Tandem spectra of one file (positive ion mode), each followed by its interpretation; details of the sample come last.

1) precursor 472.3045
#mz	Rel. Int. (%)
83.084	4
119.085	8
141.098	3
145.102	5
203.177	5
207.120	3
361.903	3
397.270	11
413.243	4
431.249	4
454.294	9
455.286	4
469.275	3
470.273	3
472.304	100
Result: Tentatively glycodeoxycholic acid, CC(CCC(=O)NCC(=O)O)C1CCC2C3CCC4CC(O)CCC4(C)C3CC(O)C12C or a related isomer (C26H43NO5, [M+Na]+). Likely class: Steroids and steroid derivatives. Another ion of the same compound would help confirm this. It comes off at 6.0 min.
Peak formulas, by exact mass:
- 472.304 precursor
- 454.294 C26H41NNaO4+ (H2O lost)
- 397.270 C24H38NaO3+ (C2H5NO2 lost)
- 145.102 C11H13+
- 119.085 C9H11+
- 83.084 C6H11+

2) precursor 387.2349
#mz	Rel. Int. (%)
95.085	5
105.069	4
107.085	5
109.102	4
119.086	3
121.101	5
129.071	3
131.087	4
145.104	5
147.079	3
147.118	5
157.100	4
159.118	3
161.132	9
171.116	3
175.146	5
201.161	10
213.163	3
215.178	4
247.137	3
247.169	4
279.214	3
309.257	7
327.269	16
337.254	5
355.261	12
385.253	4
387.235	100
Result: Low-mass fragments fit 161.132 C12H17+, 121.101 C9H13+, 109.102 C8H13+, 107.085 C8H11+, 95.085 C7H11+. Formula: undetermined. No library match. It comes off at 6.0 min.

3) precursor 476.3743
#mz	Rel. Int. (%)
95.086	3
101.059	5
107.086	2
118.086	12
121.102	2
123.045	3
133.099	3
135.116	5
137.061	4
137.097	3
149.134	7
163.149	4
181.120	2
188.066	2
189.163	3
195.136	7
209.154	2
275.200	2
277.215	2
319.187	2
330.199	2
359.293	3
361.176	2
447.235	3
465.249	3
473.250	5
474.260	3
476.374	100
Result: Composition C29H50NO4+; not identified further. It comes off at 6.1 min.

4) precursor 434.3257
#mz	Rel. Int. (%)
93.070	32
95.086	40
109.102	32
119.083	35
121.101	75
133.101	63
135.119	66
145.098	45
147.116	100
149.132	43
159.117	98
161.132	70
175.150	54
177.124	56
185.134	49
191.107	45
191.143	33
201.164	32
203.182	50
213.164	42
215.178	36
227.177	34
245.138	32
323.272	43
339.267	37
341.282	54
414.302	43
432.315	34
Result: Best ion formula, uncertain: C26H44NO4+. It comes off at 6.5 min.
Peak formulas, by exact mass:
- 323.272 C24H35+ (C2H9NO4 lost)
- 215.178 C16H23+
- 213.164 C16H21+
- 201.164 C15H21+
- 191.143 C13H19O+
- 191.107 C12H15O2+
- 161.132 C12H17+
- 159.117 C12H15+
- 149.132 C11H17+
- 147.116 C11H15+
- 133.101 C10H13+
- 121.101 C9H13+
- 109.102 C8H13+
- 95.086 C7H11+
- 93.070 C7H9+

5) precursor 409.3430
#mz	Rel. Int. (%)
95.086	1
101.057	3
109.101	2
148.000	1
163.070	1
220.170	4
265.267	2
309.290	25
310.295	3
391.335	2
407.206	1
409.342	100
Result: Best ion formula, uncertain: C24H45N2O3+. It comes off at 7.0 min.
Peak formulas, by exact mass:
- 409.342 precursor
- 309.290 C19H37N2O+ (C5H8O2 lost)
- 220.170 C14H22NO+ (C10H23NO2 lost)
- 109.101 C8H13+
- 95.086 C7H11+

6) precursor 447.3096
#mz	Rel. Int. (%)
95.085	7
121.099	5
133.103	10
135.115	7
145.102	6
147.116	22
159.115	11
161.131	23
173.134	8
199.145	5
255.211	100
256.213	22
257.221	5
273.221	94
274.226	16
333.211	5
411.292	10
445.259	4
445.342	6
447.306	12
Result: Low-mass fragments fit 147.116 C11H15+, 95.085 C7H11+. Formula: undetermined. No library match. It comes off at 7.4 min.

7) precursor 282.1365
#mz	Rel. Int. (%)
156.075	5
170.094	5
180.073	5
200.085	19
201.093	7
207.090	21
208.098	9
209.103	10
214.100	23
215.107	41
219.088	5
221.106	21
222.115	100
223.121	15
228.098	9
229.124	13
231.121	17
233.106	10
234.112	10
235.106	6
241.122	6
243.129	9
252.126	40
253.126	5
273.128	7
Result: Losses from the precursor: CH2O to 252.126, C2H4O2 to 222.115. Formula: undetermined. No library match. It comes off at 8.4 min.

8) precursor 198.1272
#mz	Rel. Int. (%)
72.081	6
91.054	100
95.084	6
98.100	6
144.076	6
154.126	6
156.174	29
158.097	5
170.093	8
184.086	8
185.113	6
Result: Best ion formula, uncertain: C14H16N+. It comes off at 13.2 min.
Peak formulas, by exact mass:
- 158.097 C11H12N+ (C3H4 lost)
- 91.054 C7H7+ (C7H9N lost)
- 72.081 C4H10N+ (C10H6 lost)

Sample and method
Species: Homo sapiens
Acquired on: maXis
Preparation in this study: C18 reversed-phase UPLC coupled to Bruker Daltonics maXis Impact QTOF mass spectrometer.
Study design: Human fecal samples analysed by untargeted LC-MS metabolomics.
Material: feces
Method: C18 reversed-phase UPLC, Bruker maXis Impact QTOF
Dataset: ONR - Human- QTOF
